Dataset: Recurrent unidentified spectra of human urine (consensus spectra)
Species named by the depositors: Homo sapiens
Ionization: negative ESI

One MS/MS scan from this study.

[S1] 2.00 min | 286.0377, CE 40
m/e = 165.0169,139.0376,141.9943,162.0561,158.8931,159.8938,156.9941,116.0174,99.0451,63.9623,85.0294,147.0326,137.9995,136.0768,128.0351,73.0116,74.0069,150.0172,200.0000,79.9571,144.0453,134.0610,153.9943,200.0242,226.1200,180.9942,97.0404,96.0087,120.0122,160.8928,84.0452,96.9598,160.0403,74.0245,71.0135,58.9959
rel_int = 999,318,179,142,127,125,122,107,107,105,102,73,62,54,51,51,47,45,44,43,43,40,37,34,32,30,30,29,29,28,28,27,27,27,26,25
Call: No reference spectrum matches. No formula scored well. Precursor loses C5H7NO3 to 156.9941. Fragments with one fitting formula: 128.0351 C5H6NO3-, 85.0294 C4H5O2-.
